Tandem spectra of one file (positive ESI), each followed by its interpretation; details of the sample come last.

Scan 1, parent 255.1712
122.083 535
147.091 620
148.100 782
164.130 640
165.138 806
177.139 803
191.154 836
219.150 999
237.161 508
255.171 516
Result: Ion C13H23N2O3+, likely [M+H]+ of C13H22N2O3; structure open. Eluted at 299 s.
Annotated peaks: 122.083 C7H10N2+•; 148.100 C9H12N2+•; 164.130 C10H16N2+•; 165.138 C10H17N2+ loss of C3H6O3; 177.139 C11H17N2+ loss of C2H6O3; 191.154 C12H19N2+ loss of CH2O2 + H2O; 219.150 C13H19N2O+ loss of 2 H2O; 237.161 C13H21N2O2+ loss of H2O; 255.171 C13H23N2O3+ (precursor)

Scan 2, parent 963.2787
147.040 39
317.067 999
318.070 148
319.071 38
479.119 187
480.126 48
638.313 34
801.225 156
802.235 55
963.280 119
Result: Tentatively COc1cc(C=CC(=O)OC2C(C)OC(OCC3OC(Oc4cc5c(OC6OC(CO)C(O)C(O)C6O)cc(O)cc5[o+]c4-c4cc(O)c(O)c(OC)c4)C(O)C(O)C3O)C(O)C2O)ccc1O or a related isomer (C44H51O24, [M]+). Class: Flavonoids. Eluted at 300 s.
Annotated peaks: 317.067 C16H13O7+; 479.119 C22H23O12+; 801.225 C38H41O19+; 963.280 C44H51O24+ (precursor)
Candidates for C44H51O24 [M]+, with the chance of each: COc1cc(C=CC(=O)OC2C(C)OC(OCC3OC(Oc4cc5c(OC6OC(CO)C(O)C(O)C6O)cc(O)cc5[o+]c4-c4cc(O)c(O)c(OC)c4)C(O)C(O)C3O)C(O)C2O)ccc1O, p=0.33; COc1ccc(C=CC(=O)OC2C(C)OC(OCC3OC(Oc4cc5c(OC6OC(CO)C(O)C(O)C6O)cc(O)cc5[o+]c4-c4cc(O)c(O)c(OC)c4)C(O)C(O)C3O)C(O)C2O)cc1O, p=0.04; COc1cc(C=CC(=O)OC2C(O)C(C)OC(OC3C(CO)OC(Oc4cc5c(OC6OC(CO)C(O)C(O)C6O)cc(O)cc5[o+]c4-c4cc(O)c(O)c(OC)c4)C(O)C3O)C2O)ccc1O, p=0.04; something else, p=0.59

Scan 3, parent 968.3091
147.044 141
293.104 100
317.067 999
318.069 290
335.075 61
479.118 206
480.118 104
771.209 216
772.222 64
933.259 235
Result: Ion formula probably C43H54NO24+. Eluted at 300 s.
Annotated peaks: 147.044 C9H7O2+; 293.104 C15H17O6+; 317.067 C16H13O7+; 335.075 C16H15O8+; 479.118 C22H23O12+; 480.118 C14H26NO17+; 771.209 C37H39O18+; 772.222 C40H38NO15+; 933.259 C43H49O23+ loss of H2O + NH3

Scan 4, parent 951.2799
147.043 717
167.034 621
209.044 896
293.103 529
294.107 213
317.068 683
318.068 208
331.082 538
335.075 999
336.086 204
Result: Ion C43H51O24+, likely [M+H]+ of C43H50O24; structure open. Eluted at 303 s.
Annotated peaks: 147.043 C9H7O2+; 167.034 C8H7O4+; 209.044 C10H9O5+; 293.103 C15H17O6+; 331.082 C17H15O7+; 335.075 C16H15O8+; 336.086 C16H16O8+•

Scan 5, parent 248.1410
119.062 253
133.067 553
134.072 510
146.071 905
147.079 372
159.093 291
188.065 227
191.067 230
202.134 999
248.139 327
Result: Ion formula probably C13H18N3O2+. A better scan would help confirm this. Eluted at 304 s.

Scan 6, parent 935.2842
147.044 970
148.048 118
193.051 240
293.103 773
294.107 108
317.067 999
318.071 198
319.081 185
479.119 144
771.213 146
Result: Ion formula probably C43H51O23+. Eluted at 306 s.
Annotated peaks: 147.044 C9H7O2+; 193.051 C10H9O4+; 293.103 C15H17O6+; 317.067 C16H13O7+; 319.081 C16H15O7+; 479.119 C22H23O12+

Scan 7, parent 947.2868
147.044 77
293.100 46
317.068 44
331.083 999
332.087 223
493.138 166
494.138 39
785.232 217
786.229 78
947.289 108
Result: Tentatively Malvidin-3-(p-coumaroyl)-rutinoside-5-glucoside, COc1cc(-c2[o+]c3cc(O)cc(OC4OC(CO)C(O)C(O)C4O)c3cc2OC2OC(COC3OC(C)C(OC(=O)C=Cc4ccc(O)cc4)C(O)C3O)C(O)C(O)C2O)cc(OC)c1O or a related isomer (C44H51O23, [M]+). Class: Flavonoids. Eluted at 306 s.
Annotated peaks: 147.044 C9H7O2+; 293.100 C15H17O6+; 331.083 C17H15O7+; 493.138 C16H29O17+; 947.289 C44H51O23+ (precursor)
Candidates for C44H51O23 [M]+, with the chance of each: Malvidin-3-(p-coumaroyl)-rutinoside-5-glucoside, COc1cc(-c2[o+]c3cc(O)cc(OC4OC(CO)C(O)C(O)C4O)c3cc2OC2OC(COC3OC(C)C(OC(=O)C=Cc4ccc(O)cc4)C(O)C3O)C(O)C(O)C2O)cc(OC)c1O, p=0.52; COc1cc(-c2[o+]c3cc(O)cc(OC4OC(CO)C(O)C(O)C4O)c3cc2OC2OC(COC3OC(C)C(O)C(O)C3O)C(O)C(OC(=O)C=Cc3ccc(O)cc3)C2O)cc(OC)c1O, p=0.04; something else, p=0.44

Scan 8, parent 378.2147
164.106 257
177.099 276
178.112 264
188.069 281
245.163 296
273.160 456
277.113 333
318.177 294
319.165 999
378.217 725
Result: No confident formula. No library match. Eluted at 308 s.

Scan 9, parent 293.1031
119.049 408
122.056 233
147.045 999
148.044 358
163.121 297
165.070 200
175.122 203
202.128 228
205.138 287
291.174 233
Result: Ion formula probably C15H17O6+. A better scan would help confirm this. Some main peaks are unassigned, so the spectrum may be mixed. Eluted at 312 s.

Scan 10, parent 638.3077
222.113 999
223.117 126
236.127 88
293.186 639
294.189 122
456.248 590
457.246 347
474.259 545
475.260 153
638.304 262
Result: Tentatively O=C(CCc1ccc(O)c(O)c1)NCCCCN(CCCNC(=O)CCc1ccc(O)c(O)c1)C(=O)CCc1ccc(O)c(O)c1 (C34H43N3O9, [M+H]+). Eluted at 323 s.
Annotated peaks: 222.113 C12H16NO3+; 236.127 C13H18NO3+; 293.186 C16H25N2O3+; 456.248 C25H34N3O5+; 474.259 C25H36N3O6+; 638.304 C34H44N3O9+ (precursor)
Candidates for C34H43N3O9 [M+H]+, with the chance of each: O=C(CCc1ccc(O)c(O)c1)NCCCCN(CCCNC(=O)CCc1ccc(O)c(O)c1)C(=O)CCc1ccc(O)c(O)c1, p=0.59; something else, p=0.41

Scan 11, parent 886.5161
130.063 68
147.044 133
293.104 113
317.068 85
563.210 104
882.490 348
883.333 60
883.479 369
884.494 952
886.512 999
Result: Ion formula probably C45H76NO16+. This spectrum alone may not be enough to confirm it. Eluted at 328 s.

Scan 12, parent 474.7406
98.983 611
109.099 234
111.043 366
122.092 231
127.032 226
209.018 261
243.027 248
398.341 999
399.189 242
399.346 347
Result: No confident formula. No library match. Eluted at 359 s.

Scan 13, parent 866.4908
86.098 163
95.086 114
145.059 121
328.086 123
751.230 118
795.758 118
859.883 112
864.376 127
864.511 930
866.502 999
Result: Low-mass fragments fit 95.086 C7H11+, 86.098 C5H12N+. No confident formula. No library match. Eluted at 364 s.

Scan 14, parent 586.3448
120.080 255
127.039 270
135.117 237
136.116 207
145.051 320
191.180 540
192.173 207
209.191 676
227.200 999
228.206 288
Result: Ion formula probably C26H52NO13+. Eluted at 371 s.
Annotated peaks: 127.039 C6H7O3+; 135.117 C10H15+; 145.051 C6H9O4+; 191.180 C14H23+; 192.173 C13H22N+; 209.191 C14H25O+; 227.200 C14H27O2+

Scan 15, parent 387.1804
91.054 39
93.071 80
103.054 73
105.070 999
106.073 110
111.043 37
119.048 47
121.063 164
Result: Tentatively Cc1ccc(C2OC3COC(c4ccc(C)cc4)OC3C(C(O)CO)O2)cc1 (C22H26O6, [M+H]+). Eluted at 445 s.
Annotated peaks: 103.054 C8H7+; 105.070 C8H9+; 119.048 C8H7O+
Candidates for C22H26O6 [M+H]+, with the chance of each: Cc1ccc(C2OC3COC(c4ccc(C)cc4)OC3C(C(O)CO)O2)cc1, p=0.51; Cc1ccc(C2OCC(C3OC(c4ccc(C)cc4)OC3C(O)CO)O2)cc1, p=0.05; Cc1ccc(C2OCC(C(O)C(O)C3COC(c4ccc(C)cc4)O3)O2)cc1, p=0.04; something else, p=0.40

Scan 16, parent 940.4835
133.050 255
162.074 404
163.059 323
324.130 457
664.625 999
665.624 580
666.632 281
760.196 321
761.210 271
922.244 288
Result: No confident formula. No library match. Eluted at 654 s.

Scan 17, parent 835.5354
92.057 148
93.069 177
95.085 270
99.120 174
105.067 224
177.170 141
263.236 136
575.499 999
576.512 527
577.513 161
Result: Ion C43H80O13P+, likely [M+H]+ of C43H79O13P; structure open. Class: Glycerophospholipids. Eluted at 698 s.
Annotated peaks: 93.069 C7H9+; 95.085 C7H11+; 263.236 C18H31O+; 575.499 C37H67O4+; 576.512 C37H68O4+•

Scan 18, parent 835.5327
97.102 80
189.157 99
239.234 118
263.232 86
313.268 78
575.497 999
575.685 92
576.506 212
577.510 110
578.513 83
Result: Ion C43H80O13P+, likely [M+H]+ of C43H79O13P; structure open. Class: Glycerophospholipids. Eluted at 700 s.
Annotated peaks: 97.102 C7H13+

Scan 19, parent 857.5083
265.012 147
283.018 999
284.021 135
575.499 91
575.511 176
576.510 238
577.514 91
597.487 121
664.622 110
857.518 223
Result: Probably PI 34:2, C43H79O13P, as [M+Na]+. This ion alone may not settle the call. Eluted at 701 s.
Annotated peaks: 283.018 C6H13NaO9P+; 857.518 C43H79NaO13P+ (precursor)

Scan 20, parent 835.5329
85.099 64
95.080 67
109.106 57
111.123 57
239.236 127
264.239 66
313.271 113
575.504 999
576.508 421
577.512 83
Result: Ion C43H80O13P+, likely [M+H]+ of C43H79O13P; structure open. Class: Glycerophospholipids. Eluted at 709 s.
Annotated peaks: 239.236 C16H31O+; 575.504 C37H67O4+

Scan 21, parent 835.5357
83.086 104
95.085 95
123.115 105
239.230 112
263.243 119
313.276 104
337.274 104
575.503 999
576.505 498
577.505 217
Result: Probably PI 34:2, C43H79O13P, as [M+H]+. Eluted at 714 s.
Annotated peaks: 83.086 C6H11+; 95.085 C7H11+; 337.274 C21H37O3+; 575.503 C37H67O4+; 577.505 C33H69O7+

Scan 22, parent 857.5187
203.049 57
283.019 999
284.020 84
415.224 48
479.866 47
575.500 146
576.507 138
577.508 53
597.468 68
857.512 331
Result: Ion C43H79NaO13P+, likely [M+Na]+ of C43H79O13P; structure open. Class: Glycerophospholipids. Eluted at 731 s.

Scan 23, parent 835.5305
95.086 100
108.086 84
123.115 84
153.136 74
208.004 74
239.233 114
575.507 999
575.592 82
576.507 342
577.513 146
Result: Ion C43H80O13P+, likely [M+H]+ of C43H79O13P; structure open. Class: Glycerophospholipids. Eluted at 746 s.
Annotated peaks: 95.086 C7H11+; 575.507 C37H67O4+

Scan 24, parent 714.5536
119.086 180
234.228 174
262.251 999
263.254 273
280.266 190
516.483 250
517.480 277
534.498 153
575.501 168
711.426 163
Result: Probably HexCer 34:2;O3, C40H75NO9, as [M+H]+. Eluted at 749 s.

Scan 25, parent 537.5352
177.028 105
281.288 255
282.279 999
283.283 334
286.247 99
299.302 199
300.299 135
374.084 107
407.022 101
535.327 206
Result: Ion C34H69N2O2+, likely [M+H]+ of C34H68N2O2; structure open. Some main peaks are unassigned, so the spectrum may be mixed. Eluted at 758 s.

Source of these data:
Organism or sample type: Solanum tuberosum
Mass spectrometer: maXis Impact
Material: potato tuber
Method: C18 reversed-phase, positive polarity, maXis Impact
Strain: All Blue
Flesh color: Purple
Treatment: Chips
Data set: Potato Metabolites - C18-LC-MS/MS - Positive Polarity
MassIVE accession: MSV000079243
